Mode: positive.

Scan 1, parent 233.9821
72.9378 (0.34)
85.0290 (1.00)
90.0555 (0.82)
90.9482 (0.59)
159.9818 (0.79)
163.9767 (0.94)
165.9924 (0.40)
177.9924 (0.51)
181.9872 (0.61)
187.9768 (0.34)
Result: Likely inorganic or metal-containing ion. Confidence 0.80. RT = 7.0 min

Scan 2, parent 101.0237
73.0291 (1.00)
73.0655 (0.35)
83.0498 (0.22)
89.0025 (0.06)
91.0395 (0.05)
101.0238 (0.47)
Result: Tentative composition C4H5O3+. This ion alone may not settle the call. Confidence 0.75. RT = 7.0 min.
Peak assignments: 101.0238 = C4H5O3+ (precursor) | 73.0291 = C3H5O2+ (CO lost)

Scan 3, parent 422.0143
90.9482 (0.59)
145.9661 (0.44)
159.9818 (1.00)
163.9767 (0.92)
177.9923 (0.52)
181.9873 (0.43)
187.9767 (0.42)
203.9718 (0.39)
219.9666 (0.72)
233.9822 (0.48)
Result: Likely inorganic or metal-containing ion. Confidence 0.65. RT = 7.0 min

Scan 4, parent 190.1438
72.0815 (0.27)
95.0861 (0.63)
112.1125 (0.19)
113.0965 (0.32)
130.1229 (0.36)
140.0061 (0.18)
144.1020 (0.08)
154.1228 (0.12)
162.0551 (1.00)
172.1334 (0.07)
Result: C9H20NO3+; most likely C9H19NO3 as [M+H]+. No structure assigned. Class: Carboxylic acids and derivatives. Confidence 0.92. RT = 7.1 min.
Chance of each structure for C9H19NO3 [M+H]+: CCCCCC(O)C(N)CC(=O)O (in silico): 0.12 | CCCCC(O)CC(N)CC(=O)O (in silico): 0.05 | other: 0.83
Peak assignments: 172.1334 = C9H18NO2+ (H2O lost) | 154.1228 = C9H16NO+ (2 H2O lost) | 144.1020 = C7H14NO2+ (C2H6O lost) | 130.1229 = C7H16NO+ (C2H4O2 lost) | 113.0965 = C7H13O+ (C2H7NO2 lost) | 112.1125 = C7H14N+ (C2H6O3 lost) | 95.0861 = C7H11+ (C2H9NO3 lost) | 72.0815 = C4H10N+

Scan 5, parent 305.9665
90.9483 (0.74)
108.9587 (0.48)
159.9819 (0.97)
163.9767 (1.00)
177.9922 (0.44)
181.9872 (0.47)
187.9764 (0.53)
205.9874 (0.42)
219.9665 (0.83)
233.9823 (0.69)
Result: Likely inorganic or metal-containing ion. Confidence 0.65. RT = 7.1 min

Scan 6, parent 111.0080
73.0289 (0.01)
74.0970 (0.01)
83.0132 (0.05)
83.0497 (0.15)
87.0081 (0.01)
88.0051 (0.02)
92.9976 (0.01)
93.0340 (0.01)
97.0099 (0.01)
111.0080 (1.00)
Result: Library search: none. No formula scored well. Precursor loses CO to 83.0132. Small ions: 83.0132 C4H3O2+. RT = 7.2 min

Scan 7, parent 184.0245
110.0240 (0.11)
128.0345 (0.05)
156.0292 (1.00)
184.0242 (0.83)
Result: C7H6NO5+; most likely C7H5NO5 as [M+H]+. No structure assigned. Confidence 0.73. RT = 7.2 min.
Chance of each structure for C7H5NO5 [M+H]+: Chelidamic acid, O=C(O)c1cc(=O)cc(C(=O)O)[nH]1: 0.12 | 6-formyloxy-4-oxo-1H-pyridine-2-carboxylic acid, O=COc1cc(=O)cc(C(=O)O)[nH]1: 0.04 | Enaminomycin A, NC1=C(C(=O)O)C(=O)C2OC2C1=O: 0.04 | other: 0.80
Peak assignments: 184.0242 = C7H6NO5+ (precursor) | 156.0292 = C6H6NO4+ (CO lost) | 128.0345 = C5H6NO3+ (C2O2 lost) | 110.0240 = C5H4NO2+ (C2H2O3 lost)

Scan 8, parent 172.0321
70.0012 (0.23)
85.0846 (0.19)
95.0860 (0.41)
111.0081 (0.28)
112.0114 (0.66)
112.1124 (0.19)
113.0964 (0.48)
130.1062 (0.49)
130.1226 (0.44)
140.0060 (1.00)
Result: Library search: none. No formula scored well. Precursor loses CH4O to 140.0060, C2H4O2 to 112.0114. RT = 7.2 min

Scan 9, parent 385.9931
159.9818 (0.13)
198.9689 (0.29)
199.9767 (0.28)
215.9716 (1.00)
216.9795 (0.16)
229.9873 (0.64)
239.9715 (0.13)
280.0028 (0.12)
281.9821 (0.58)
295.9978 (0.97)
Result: Likely inorganic or metal-containing ion. Confidence 0.80. RT = 7.3 min

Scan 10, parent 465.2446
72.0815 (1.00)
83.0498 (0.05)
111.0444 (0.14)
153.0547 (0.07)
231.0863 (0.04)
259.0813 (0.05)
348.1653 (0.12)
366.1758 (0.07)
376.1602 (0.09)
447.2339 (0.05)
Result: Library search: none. Tentative formulas, best first: C20H37N2O10+ (98% of fragment height). If right, neutral C20H36N2O10, [M+H]+. Under C20H37N2O10+: main product ions: 447.2339 C20H35N2O9+, 376.1602 C16H26NO9+, 366.1758 C15H28NO9+, 348.1653 C15H26NO8+, 259.0813 C11H15O7+, 231.0863 C10H15O6+, 153.0547 C8H9O3+, 111.0444 C6H7O2+, 83.0498 C5H7O+, 72.0815 C4H10N+. RT = 7.3 min

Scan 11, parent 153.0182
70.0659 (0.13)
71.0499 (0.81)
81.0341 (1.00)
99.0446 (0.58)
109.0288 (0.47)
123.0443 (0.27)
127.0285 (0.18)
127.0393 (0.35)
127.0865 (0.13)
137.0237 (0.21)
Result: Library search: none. No formula scored well. Precursor loses CO2 to 109.0288. Small ions: 109.0288 C6H5O2+, 81.0341 C5H5O+. RT = 7.4 min

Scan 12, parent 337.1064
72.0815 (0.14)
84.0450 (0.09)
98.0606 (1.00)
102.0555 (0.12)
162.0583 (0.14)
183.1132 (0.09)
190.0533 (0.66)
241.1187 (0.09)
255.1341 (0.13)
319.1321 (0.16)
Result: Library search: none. Tentative formulas, best first: C12H21N2O7S+ (86% of fragment height). If right, neutral C12H20N2O7S, [M+H]+. Under C12H21N2O7S+: peaks explained: 255.1341 C12H19N2O4+, 241.1187 C11H17N2O4+, 190.0533 C7H12NO3S+, 183.1132 C9H15N2O2+, 162.0583 C6H12NO2S+, 102.0555 C4H8NO2+, 98.0606 C5H8NO+, 84.0450 C4H6NO+, 72.0815 C4H10N+. RT = 7.4 min

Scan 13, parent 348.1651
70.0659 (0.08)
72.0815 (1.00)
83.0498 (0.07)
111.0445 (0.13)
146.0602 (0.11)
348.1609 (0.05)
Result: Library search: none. No formula scored well. Small ions: 111.0445 C6H7O2+, 83.0498 C5H7O+. RT = 7.4 min

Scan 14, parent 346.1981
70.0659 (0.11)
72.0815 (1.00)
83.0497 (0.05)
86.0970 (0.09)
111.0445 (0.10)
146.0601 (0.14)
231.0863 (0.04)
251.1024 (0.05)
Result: C15H28N3O6+; most likely C15H27N3O6 as [M+H]+. No structure assigned. This scan alone may not settle the call. Confidence 0.80. RT = 7.5 min.
Peak assignments: 251.1024 = C12H15N2O4+ (C3H13NO2 lost) | 231.0863 = C10H15O6+ | 146.0601 = C9H8NO+ | 111.0445 = C6H7O2+ | 86.0970 = C5H12N+ | 83.0497 = C5H7O+ | 72.0815 = C4H10N+ | 70.0659 = C4H8N+

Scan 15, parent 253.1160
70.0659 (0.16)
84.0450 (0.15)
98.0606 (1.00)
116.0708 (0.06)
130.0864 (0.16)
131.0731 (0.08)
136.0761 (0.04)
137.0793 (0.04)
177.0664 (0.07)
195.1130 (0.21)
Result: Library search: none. No formula scored well. Small ions: 130.0864 C6H12NO2+, 116.0708 C5H10NO2+, 98.0606 C5H8NO+, 84.0450 C4H6NO+. RT = 7.5 min

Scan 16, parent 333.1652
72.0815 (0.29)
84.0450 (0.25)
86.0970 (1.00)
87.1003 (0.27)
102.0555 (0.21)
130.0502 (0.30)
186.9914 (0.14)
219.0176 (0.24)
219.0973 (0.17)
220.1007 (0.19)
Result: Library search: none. Tentative formulas, best first: C14H25N2O7+ (53% of fragment height). If right, neutral C14H24N2O7, [M+H]+. Under C14H25N2O7+: peaks explained: 219.0973 C8H15N2O5+, 130.0502 C5H8NO3+, 102.0555 C4H8NO2+, 86.0970 C5H12N+, 84.0450 C4H6NO+, 72.0815 C4H10N+. RT = 7.5 min

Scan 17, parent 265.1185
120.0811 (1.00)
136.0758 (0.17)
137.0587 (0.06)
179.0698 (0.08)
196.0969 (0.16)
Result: C13H17N2O4+; most likely C13H16N2O4 as [M+H]+. No structure assigned. Class: Carboxylic acids and derivatives. Confidence 0.84. RT = 7.6 min.
Peak assignments: 196.0969 = C10H14NO3+ (C3H3NO lost) | 179.0698 = C10H11O3+ (C3H6N2O lost) | 136.0758 = C8H10NO+ | 120.0811 = C8H10N+

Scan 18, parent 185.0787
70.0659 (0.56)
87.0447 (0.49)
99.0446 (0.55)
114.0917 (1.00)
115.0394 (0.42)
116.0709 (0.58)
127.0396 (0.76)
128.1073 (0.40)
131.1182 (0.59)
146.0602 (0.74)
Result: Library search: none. No formula scored well. Small ions: 127.0396 C6H7O3+, 116.0709 C5H10NO2+, 115.0394 C5H7O3+, 87.0447 C4H7O2+. RT = 7.6 min

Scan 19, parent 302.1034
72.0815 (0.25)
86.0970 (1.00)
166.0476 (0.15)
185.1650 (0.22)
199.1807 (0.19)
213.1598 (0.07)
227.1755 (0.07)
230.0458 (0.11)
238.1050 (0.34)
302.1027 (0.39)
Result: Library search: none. No formula scored well. Small ions: 86.0970 C5H12N+, 72.0815 C4H10N+. RT = 7.6 min

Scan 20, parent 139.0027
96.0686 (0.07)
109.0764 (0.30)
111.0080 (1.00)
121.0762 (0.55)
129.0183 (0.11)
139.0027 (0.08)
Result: Tentative composition C6H3O4+. Confidence 0.88. RT = 7.6 min.
Peak assignments: 139.0027 = C6H3O4+ (precursor) | 111.0080 = C5H3O3+ (CO lost)

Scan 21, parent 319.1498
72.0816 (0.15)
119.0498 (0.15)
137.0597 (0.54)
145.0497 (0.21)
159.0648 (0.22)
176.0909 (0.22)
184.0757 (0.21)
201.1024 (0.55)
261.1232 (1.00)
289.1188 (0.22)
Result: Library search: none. No formula scored well. Small ions: 145.0497 C6H9O4+. RT = 7.6 min

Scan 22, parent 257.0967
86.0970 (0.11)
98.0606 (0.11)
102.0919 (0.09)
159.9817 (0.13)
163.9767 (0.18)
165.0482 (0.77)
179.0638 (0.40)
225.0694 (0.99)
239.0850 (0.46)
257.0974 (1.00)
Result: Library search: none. No formula scored well. Small ions: 102.0919 C5H12NO+, 98.0606 C5H8NO+, 86.0970 C5H12N+. RT = 7.6 min

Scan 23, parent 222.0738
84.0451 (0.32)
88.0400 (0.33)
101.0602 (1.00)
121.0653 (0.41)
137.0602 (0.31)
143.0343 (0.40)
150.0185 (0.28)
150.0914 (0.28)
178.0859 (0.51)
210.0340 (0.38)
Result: Tentative composition C9H13NNaO4+. Confidence 0.60. RT = 7.7 min.
Peak assignments: 143.0343 = C6H7O4+ (C3H6NNa lost) | 137.0602 = C8H9O2+ (CH4NNaO2 lost) | 121.0653 = C8H9O+ | 101.0602 = C5H9O2+ | 88.0400 = C3H6NO2+ | 84.0451 = C4H6NO+

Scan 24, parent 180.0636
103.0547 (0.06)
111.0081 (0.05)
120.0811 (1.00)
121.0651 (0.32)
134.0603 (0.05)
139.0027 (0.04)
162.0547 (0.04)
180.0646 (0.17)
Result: Tentative composition C7H11NNaO3+. This ion alone may not settle the call. Some main peaks are unassigned, so the spectrum may be mixed. RT = 7.7 min

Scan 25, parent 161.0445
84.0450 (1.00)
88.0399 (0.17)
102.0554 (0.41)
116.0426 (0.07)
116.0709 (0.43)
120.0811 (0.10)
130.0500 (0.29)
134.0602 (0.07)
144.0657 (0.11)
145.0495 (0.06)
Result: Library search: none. No formula scored well. Small ions: 88.0399 C3H6NO2+, 84.0450 C4H6NO+. RT = 7.7 min

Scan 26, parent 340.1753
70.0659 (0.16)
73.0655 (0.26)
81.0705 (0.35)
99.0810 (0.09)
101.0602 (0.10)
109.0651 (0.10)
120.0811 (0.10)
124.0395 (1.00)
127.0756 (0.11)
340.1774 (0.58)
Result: Tentative composition C17H26NO6+. Confidence 0.61. RT = 7.8 min.
Peak assignments: 340.1774 = C17H26NO6+ (precursor) | 127.0756 = C7H11O2+ | 124.0395 = C6H6NO2+ | 120.0811 = C8H10N+ | 109.0651 = C7H9O+ | 101.0602 = C5H9O2+ | 99.0810 = C6H11O+ | 81.0705 = C6H9+ | 73.0655 = C4H9O+ | 70.0659 = C4H8N+

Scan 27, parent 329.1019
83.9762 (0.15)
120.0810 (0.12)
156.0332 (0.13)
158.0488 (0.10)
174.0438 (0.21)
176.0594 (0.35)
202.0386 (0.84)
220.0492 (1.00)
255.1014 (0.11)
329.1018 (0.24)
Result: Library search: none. No formula scored well. Precursor loses C2H2O3 to 255.1014. Small ions: 120.0810 C8H10N+. RT = 7.8 min

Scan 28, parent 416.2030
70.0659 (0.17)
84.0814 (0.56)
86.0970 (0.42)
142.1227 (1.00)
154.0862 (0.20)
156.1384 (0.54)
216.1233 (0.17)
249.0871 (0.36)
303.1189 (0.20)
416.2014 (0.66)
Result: Tentative composition C18H30N3O8+. Confidence 0.61. RT = 7.8 min.
Peak assignments: 416.2014 = C18H30N3O8+ (precursor) | 303.1189 = C12H19N2O7+ | 216.1233 = C10H18NO4+ | 156.1384 = C9H18NO+ | 154.0862 = C8H12NO2+ | 142.1227 = C8H16NO+ | 86.0970 = C5H12N+ | 84.0814 = C5H10N+ | 70.0659 = C4H8N+

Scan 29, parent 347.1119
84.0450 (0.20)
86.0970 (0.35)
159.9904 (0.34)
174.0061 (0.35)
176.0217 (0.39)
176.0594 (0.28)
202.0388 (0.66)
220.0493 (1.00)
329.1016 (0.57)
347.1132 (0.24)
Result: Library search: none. No formula scored well. Precursor loses H2O to 329.1016. Small ions: 86.0970 C5H12N+, 84.0450 C4H6NO+. RT = 7.8 min

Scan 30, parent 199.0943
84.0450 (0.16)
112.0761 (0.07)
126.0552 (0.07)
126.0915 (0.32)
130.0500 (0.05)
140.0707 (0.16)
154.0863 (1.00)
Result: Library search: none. No formula scored well. Small ions: 154.0863 C8H12NO2+, 140.0707 C7H10NO2+, 126.0915 C7H12NO+, 126.0552 C6H8NO2+. RT = 7.8 min

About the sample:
Source given for the study: Streptomyces
Acquired on: Q Exactive
Sample: extract: methanol; genotype: wild type
Title: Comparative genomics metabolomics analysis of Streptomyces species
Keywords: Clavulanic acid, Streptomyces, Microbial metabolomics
